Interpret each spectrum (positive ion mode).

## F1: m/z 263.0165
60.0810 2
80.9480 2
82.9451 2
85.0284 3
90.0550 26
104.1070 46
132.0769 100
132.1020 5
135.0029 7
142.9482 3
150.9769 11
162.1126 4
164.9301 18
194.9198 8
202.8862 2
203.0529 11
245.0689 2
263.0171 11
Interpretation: No confident match or formula. Retention time: 0.3 min.

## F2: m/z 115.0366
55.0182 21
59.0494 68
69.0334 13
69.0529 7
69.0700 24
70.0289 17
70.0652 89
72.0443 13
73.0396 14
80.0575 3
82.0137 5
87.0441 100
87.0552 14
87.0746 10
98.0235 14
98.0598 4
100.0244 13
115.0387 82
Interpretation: By mass alone: 73.0396 C2H5N2O+, 70.0289 C3H4NO+, 59.0494 C3H7O+. Retention time: 0.5 min.

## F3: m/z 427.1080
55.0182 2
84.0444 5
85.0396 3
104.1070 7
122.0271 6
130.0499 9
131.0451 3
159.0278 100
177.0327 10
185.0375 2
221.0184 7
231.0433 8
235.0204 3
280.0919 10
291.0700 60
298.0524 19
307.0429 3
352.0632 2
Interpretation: By mass alone: 130.0499 C5H8NO3+, 104.1070 C5H14NO+, 84.0444 C4H6NO+. Retention time: 0.4 min.

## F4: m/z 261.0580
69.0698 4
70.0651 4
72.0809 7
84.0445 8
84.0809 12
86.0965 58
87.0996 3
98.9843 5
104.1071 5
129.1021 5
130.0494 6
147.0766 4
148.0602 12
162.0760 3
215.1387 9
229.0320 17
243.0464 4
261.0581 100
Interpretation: Precursor loses CH4O to 229.0320. By mass alone: 130.0494 C5H8NO3+, 84.0445 C4H6NO+, 70.0651 C4H8N+. Retention time: 0.5 min.

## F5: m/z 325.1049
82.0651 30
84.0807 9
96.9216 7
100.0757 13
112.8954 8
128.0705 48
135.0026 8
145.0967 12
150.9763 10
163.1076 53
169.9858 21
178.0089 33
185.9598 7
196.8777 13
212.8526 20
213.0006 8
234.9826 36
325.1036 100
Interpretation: By mass alone: 163.1076 C6H15N2O3+, 145.0967 C6H13N2O2+, 128.0705 C6H10NO2+, 100.0757 C5H10NO+, 84.0807 C5H10N+, 82.0651 C5H8N+. Possible markers: 84.0807 (lysine or pipecolate immonium). Retention time: 0.3 min.

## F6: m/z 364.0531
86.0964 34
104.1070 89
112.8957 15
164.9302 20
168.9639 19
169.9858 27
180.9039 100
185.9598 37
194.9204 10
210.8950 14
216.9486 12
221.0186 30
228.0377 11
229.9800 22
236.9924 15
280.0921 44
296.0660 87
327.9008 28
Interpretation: By mass alone: 104.1070 C5H14NO+, 86.0964 C5H12N+. Possible markers: 104.1070 (choline), 86.0964 (leucine or isoleucine immonium). Retention time: 0.3 min.

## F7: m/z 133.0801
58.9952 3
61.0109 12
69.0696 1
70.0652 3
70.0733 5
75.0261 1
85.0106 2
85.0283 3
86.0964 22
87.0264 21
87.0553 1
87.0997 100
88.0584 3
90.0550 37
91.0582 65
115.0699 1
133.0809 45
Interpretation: Ion formula C4H10N3O2+; adduct and structure open. What was isolated is the M+1 isotope of that ion. Retention time: 0.4 min.

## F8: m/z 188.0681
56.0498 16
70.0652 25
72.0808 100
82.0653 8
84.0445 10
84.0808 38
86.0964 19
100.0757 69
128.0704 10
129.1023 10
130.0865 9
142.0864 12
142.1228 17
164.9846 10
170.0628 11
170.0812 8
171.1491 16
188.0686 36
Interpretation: Ion formula C9H11NNaO2+; adduct and structure open. Another ion of the same compound would help confirm this. Retention time: 0.5 min.

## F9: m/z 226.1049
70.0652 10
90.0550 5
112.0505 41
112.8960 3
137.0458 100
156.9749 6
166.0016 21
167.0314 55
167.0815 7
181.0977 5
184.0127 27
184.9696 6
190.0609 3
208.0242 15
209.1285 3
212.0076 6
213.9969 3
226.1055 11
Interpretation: Ion formula probably C9H17NNaO4+. This scan alone may not settle the call. Retention time: 0.3 min.

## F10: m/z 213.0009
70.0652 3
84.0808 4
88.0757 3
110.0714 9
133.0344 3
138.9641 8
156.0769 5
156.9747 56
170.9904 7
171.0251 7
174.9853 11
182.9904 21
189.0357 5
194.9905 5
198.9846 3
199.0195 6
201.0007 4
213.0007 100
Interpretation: Ranked ion formulas (unconfirmed): C6H6NaO7+ 0.14. Precursor loses CH2O to 182.9904, C2H2O to 170.9904. Retention time: 0.4 min.

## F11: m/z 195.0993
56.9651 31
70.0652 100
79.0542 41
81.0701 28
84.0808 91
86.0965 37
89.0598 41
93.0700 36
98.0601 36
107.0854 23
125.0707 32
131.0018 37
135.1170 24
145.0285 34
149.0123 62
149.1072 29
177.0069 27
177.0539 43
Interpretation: By mass alone: 149.1072 C9H13N2+, 125.0707 C6H9N2O+, 89.0598 C4H9O2+, 86.0965 C5H12N+, 84.0808 C5H10N+, 81.0701 C6H9+, 70.0652 C4H8N+. Possible markers: 89.0598 (polyethylene glycol unit), 86.0965 (leucine or isoleucine immonium), 84.0808 (lysine or pipecolate immonium). Retention time: 0.5 min.

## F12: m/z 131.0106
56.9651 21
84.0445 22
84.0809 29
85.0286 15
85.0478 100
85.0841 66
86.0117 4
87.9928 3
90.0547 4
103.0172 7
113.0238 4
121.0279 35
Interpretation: No annotation. Retention time: 0.3 min.

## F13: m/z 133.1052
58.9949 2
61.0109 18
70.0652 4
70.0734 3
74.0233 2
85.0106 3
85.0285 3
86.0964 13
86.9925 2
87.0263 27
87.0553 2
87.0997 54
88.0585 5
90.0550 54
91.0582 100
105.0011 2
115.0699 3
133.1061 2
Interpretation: Ion formula C6H14NO2+; adduct and structure open. What was isolated is the M+1 isotope of that ion. Retention time: 0.4 min.

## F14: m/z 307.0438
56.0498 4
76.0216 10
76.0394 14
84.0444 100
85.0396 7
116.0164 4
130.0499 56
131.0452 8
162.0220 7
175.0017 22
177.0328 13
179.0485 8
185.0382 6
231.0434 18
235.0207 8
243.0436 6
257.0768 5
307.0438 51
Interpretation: Ranked ion formulas (unconfirmed): C8H12N4O7P+ 0.35. Precursor loses C5H8O4 to 175.0017. By mass alone: 130.0499 C5H8NO3+, 85.0396 C3H5N2O+, 84.0444 C4H6NO+, 76.0394 C2H6NO2+. Possible markers: 84.0444 (glutamate or glutamine fragment). Retention time: 0.4 min.

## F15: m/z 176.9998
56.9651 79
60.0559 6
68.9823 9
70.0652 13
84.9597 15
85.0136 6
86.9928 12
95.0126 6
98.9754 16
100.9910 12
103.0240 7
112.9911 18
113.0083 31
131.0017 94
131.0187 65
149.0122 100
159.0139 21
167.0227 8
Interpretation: Not annotated. Retention time: 0.3 min.

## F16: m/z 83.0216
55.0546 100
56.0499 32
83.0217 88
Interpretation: Ion formula probably CH4N2NaO+. This scan alone may not settle the call. Retention time: 0.3 min.

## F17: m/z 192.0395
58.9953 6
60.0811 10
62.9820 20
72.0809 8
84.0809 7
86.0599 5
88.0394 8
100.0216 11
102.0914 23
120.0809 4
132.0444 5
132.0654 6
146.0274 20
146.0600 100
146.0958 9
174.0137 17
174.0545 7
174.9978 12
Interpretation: Ion formula probably C4H12NNaO4P+. Much of the strong signal is not assigned to this ion. Retention time: 0.4 min.

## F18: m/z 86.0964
53.0025 8
53.9979 1
56.0497 4 C3H6N+
57.0576 15
58.0655 6 C3H8N+
62.9599 1
67.0543 1
68.0496 1
69.0336 28
69.0700 58 C5H9+
71.0732 1
86.0964 100 C5H12N+ precursor
Interpretation: C5H12N+; most likely C5H11N as [M+H]+. No structure assigned. Confidence 0.80. Retention time: 0.3 min.
Candidates for C5H11N [M+H]+, with the chance of each: pentan-2-imine, CCCC(C)=N, p=0.06 | Piperidine, C1CCNCC1, p=0.06 | none of these, p=0.88

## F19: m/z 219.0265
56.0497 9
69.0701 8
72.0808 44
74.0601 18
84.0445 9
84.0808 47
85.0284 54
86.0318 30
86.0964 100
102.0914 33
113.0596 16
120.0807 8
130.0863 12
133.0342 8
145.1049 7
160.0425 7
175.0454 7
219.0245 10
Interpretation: By mass alone: 85.0284 C4H5O2+, 84.0445 C4H6NO+, 74.0601 C3H8NO+, 56.0497 C3H6N+. Retention time: 0.4 min.

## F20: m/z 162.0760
56.0498 9 C3H6N+
57.0338 5 C3H5O+
58.0652 2
60.0810 74 C3H10N+
84.0444 65 C4H6NO+
85.0284 39 C4H5O2+
86.0138 2
98.0599 2
102.0549 1
102.0914 38
103.0390 100 C4H7O3+
104.0248 2
116.0706 28 C5H10NO2+
130.0499 15 C5H8NO3+
134.0358 7
145.0495 4 C6H9O4+
162.0769 5 C6H12NO4+ precursor
Interpretation: [M+H]+ of C6H11NO4; best candidate, uncertain: Glutamic acid gamma methyl ester, COC(=O)CCC(N)C(=O)O. Class: Carboxylic acids and derivatives. Confidence 0.68. Retention time: 0.4 min.
Candidates for C6H11NO4 [M+H]+, with the chance of each: Glutamic acid gamma methyl ester, COC(=O)CCC(N)C(=O)O, p=0.68 | methyl glutamate, COC(=O)C(N)CCC(=O)O, p=0.03 | none of these, p=0.29

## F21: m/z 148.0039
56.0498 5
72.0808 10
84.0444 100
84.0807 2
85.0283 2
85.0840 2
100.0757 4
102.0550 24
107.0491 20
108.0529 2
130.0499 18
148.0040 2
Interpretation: Ion formula C2H7NNaO3S+; adduct and structure open. Another ion of the same compound would help confirm this. Much of the strong signal is not assigned to this ion. Retention time: 0.5 min.

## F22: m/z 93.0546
53.0390 8
57.0338 100 C3H5O+
60.9580 2
75.0440 7 C3H7O2+
77.0386 1
91.0543 15
Interpretation: [M+H]+ of C3H8O3; best candidate, uncertain: Glycerol, OCC(O)CO. Class: Organooxygen compounds. Confidence 0.57. Retention time: 0.6 min.
Candidates for C3H8O3 [M+H]+, with the chance of each: Glycerol, OCC(O)CO, p=0.57 | none of these, p=0.43

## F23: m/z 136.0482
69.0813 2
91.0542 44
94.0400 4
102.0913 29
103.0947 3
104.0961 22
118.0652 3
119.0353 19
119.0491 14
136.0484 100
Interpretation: Ion formula C4H7N3NaO+; adduct and structure open. Another ion of the same compound would help confirm this. Retention time: 0.3 min.

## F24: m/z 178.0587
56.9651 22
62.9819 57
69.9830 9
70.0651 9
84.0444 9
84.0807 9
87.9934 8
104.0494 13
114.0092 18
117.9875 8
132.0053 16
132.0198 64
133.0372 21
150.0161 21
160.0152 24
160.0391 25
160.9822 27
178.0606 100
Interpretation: Precursor loses CH3NO to 133.0372. By mass alone: 84.0444 C4H6NO+, 70.0651 C4H8N+. Retention time: 0.3 min.

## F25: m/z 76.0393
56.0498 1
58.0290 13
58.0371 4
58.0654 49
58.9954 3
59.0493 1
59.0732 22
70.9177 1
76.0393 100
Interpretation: C2H6NO2+; most likely C2H5NO2 as [M+H]+. No structure assigned. Retention time: 0.4 min.

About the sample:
Sample origin: Mus musculus
Acquired on: Q Exactive
Health: healthy
Treatment: uninfected control
Setting: 2.5 cm from anus
Material: large intestine tissue
Method: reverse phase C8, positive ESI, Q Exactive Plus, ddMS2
Time: 12 days post infection
Title: Mice GIMap Large-Intestine Positive
